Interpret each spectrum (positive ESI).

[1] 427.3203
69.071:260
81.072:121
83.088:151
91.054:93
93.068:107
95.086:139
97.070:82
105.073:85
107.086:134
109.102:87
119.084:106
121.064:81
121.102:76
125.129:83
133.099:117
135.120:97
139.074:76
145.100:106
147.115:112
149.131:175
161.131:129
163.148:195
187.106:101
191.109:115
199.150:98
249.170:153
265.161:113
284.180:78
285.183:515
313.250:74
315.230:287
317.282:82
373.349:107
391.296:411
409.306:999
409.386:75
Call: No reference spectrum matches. Tentative formulas, best first: C26H44NaO3+ (76% of fragment height); C23H43N2O5+ (65% of fragment height). Low-mass fragments fit 121.102 C9H13+, 109.102 C8H13+, 107.086 C8H11+, 95.086 C7H11+, 69.071 C5H9+. Retention time: 8.5 min.

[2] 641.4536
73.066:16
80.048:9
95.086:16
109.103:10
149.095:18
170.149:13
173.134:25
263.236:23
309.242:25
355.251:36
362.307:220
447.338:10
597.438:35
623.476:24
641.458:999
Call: Best ion formula, uncertain: C34H66NaO9+. Another ion of the same compound would help confirm this. Retention time: 8.5 min.

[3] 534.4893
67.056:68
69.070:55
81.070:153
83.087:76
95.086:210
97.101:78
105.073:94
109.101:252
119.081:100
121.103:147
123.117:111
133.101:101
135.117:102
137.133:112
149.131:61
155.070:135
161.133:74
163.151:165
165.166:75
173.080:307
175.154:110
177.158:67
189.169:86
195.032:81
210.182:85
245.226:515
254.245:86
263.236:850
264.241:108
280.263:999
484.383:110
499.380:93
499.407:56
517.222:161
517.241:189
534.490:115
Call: Best ion formula, uncertain: C34H64NO3+. Confidence 0.63. Retention time: 8.5 min.
Fragment ions: m/z 69.070 C5H9+; m/z 81.070 C6H9+; m/z 83.087 C6H11+; m/z 95.086 C7H11+; m/z 97.101 C7H13+; m/z 109.101 C8H13+; m/z 121.103 C9H13+; m/z 123.117 C9H15+; m/z 133.101 C10H13+; m/z 135.117 C10H15+; m/z 137.133 C10H17+; m/z 155.070 C8H11O3+; m/z 161.133 C12H17+; m/z 245.226 C18H29+; m/z 263.236 C18H31O+; m/z 280.263 C18H34NO+; m/z 534.490 precursor

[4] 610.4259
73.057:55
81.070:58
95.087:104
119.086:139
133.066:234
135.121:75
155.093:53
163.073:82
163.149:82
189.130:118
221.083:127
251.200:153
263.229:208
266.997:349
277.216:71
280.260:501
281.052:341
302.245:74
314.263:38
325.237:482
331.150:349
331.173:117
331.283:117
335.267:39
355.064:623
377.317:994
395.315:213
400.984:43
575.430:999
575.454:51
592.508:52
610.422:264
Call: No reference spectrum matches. No confident formula. Low-mass fragments fit 163.149 C12H19+, 119.086 C9H11+, 95.087 C7H11+, 81.070 C6H9+. Retention time: 8.6 min.

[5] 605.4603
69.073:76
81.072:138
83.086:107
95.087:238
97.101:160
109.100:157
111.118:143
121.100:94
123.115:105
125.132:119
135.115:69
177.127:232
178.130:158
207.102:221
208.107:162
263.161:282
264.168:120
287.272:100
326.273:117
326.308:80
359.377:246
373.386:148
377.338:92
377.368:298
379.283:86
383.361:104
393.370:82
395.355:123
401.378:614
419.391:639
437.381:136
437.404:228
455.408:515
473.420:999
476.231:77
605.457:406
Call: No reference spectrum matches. No confident formula. Precursor loses C5H8O4 to 473.420. Low-mass fragments fit 125.132 C9H17+, 111.118 C8H15+, 97.101 C7H13+, 83.086 C6H11+. Retention time: 8.6 min.

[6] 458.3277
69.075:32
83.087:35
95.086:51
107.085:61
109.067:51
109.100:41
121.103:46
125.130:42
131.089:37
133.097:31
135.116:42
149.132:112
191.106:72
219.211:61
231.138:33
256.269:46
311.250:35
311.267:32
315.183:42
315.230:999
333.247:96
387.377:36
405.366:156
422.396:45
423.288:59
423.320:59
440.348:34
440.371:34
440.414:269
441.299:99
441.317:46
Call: Best ion formula, uncertain: C28H44NO4+. Confidence 0.61. Retention time: 8.6 min.
Fragment ions: m/z 95.086 C7H11+; m/z 107.085 C8H11+; m/z 109.100 C8H13+; m/z 135.116 C10H15+; m/z 149.132 C11H17+; m/z 191.106 C12H15O2+; m/z 219.211 C16H27+; m/z 315.230 C21H31O2+ loss of C7H13NO2; m/z 423.288 C28H39O3+ loss of H2O + NH3; m/z 441.299 C28H41O4+ loss of NH3
Possible structures for C28H40O4 [M+NH4]+ (probability): Jiangxienone, CC(C)C(C)C=CC(C)C1CCC2C(=CC(=O)OC3(C)CCC=CC3=O)C(=O)CCC21C, p=0.14; not listed, p=0.86

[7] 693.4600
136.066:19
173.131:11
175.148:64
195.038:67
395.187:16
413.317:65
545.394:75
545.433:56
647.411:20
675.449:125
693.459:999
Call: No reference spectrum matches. Tentative formulas, best first: C38H66N2O7P+ (100% of fragment height). Precursor loses H2O to 675.449. Retention time: 8.6 min.

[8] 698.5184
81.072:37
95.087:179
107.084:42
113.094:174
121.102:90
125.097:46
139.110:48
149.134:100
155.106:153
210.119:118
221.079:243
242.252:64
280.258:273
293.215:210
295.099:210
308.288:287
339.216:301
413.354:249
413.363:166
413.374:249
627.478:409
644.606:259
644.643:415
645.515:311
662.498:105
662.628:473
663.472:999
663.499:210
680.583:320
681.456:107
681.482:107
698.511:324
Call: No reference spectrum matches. No confident formula. Precursor loses 2 H2O to 662.498. Low-mass fragments fit 121.102 C9H13+, 95.087 C7H11+. Retention time: 8.6 min.

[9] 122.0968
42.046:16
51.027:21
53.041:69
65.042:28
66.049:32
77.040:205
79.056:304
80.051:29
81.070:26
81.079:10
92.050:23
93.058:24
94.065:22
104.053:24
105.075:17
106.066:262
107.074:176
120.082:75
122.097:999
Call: Likely formula C8H11N ([M+H]+, ion C8H12N+). Likely class: Pyridines and derivatives. Confidence 0.98. Retention time: 8.6 min.
Fragment ions: m/z 77.040 C6H5+ loss of C2H7N; m/z 80.051 C5H6N+ loss of C3H6; m/z 81.070 C6H9+ loss of C2H3N; m/z 92.050 C6H6N+ loss of C2H6; m/z 94.065 C6H8N+ loss of C2H4; m/z 106.066 C7H8N+ loss of CH4; m/z 122.097 precursor
Possible structures for C8H11N [M+H]+ (probability): 2,4,6-Trimethylpyridine, Cc1cc(C)nc(C)c1, p=0.28; 2,3,6-trimethylpyridine, Cc1ccc(C)c(C)n1, p=0.06; 2,3,5-Trimethylpyridine, Cc1cnc(C)c(C)c1, p=0.04; not listed, p=0.62

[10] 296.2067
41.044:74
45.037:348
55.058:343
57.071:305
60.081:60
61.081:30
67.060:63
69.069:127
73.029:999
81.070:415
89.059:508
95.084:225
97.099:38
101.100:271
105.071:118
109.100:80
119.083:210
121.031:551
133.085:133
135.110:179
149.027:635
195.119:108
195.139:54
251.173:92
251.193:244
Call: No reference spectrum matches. No confident formula. Low-mass fragments fit 105.071 C8H9+, 89.059 C4H9O2+, 81.070 C6H9+, 73.029 C3H5O2+, 69.069 C5H9+, 60.081 C3H10N+, 57.071 C4H9+. Possible markers: 89.059 (polyethylene glycol unit). Retention time: 8.7 min.

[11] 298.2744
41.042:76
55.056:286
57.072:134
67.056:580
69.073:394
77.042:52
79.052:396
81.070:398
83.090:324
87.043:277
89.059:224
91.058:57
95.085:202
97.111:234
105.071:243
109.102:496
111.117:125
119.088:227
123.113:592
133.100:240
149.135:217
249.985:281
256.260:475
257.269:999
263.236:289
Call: Ion formula C18H36NO2+; adduct and structure open. Some main peaks are unassigned, so the spectrum may be mixed. Retention time: 8.7 min.

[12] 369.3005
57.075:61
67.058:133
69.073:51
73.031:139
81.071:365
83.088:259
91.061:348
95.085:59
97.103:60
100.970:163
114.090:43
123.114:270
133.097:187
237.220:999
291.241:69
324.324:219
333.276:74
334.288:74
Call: Best ion formula, uncertain: C22H41O4+. Retention time: 8.7 min.

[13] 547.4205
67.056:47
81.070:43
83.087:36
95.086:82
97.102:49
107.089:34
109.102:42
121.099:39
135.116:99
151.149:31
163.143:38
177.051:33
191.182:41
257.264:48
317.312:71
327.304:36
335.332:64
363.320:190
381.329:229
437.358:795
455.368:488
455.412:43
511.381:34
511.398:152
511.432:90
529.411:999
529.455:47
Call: Ion formula C30H59O8+; adduct and structure open. A better scan would help confirm this. Some main peaks are unassigned, so the spectrum may be mixed. Retention time: 8.7 min.

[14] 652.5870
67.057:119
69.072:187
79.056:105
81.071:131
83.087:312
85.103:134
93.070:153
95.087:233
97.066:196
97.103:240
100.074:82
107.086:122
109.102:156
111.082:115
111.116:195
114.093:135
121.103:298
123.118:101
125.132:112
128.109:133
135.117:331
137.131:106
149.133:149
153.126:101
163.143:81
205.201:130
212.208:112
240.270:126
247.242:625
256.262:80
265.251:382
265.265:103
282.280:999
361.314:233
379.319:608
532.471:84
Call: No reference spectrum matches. Tentative formulas, best first: C40H78NO5+ (78% of fragment height). Under C40H78NO5+: fragments: 379.319 C24H43O3+, 282.280 C18H36NO+, 265.251 C18H33O+, 256.262 C16H34NO+, 247.242 C18H31+, 240.270 C16H34N+, 149.133 C11H17+, 135.117 C10H15+, 125.132 C9H17+, 111.116 C8H15+, 109.102 C8H13+, 107.086 C8H11+, 97.103 C7H13+, 97.066 C6H9O+, 93.070 C7H9+, 85.103 C6H13+, 83.087 C6H11+, 81.071 C6H9+. Retention time: 8.7 min.

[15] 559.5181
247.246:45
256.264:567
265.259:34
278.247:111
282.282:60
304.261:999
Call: Likely formula C34H68N2O2 ([M+Na]+, ion C34H68N2NaO2+). Likely class: Fatty Acyls. Another ion of the same compound would help confirm this. Confidence 0.84. Retention time: 8.8 min.
Fragment ions: m/z 256.264 C16H34NO+; m/z 282.282 C18H36NO+

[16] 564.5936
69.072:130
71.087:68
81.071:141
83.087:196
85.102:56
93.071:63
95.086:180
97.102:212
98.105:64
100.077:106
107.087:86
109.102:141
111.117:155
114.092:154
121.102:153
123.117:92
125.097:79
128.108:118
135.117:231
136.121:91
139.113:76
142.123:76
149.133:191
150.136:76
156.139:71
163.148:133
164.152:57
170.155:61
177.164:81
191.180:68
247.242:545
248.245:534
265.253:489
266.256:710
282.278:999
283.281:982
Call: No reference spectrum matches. No confident formula. Low-mass fragments fit 163.148 C12H19+, 156.139 C9H18NO+, 149.133 C11H17+, 135.117 C10H15+, 123.117 C9H15+, 121.102 C9H13+, 111.117 C8H15+, 109.102 C8H13+, 107.087 C8H11+, 100.077 C5H10NO+, 97.102 C7H13+, 95.086 C7H11+, 93.071 C7H9+, 85.102 C6H13+, 83.087 C6H11+, 81.071 C6H9+. Retention time: 8.8 min.

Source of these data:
Source given for the study: unidentified soil organisms
Instrument: TripleTOF 5600
Material: soil
Method: positive mode, TripleTOF 5600
Data set: Nitrogen deposition soil samples
Tags: untargeted soil metabolomics
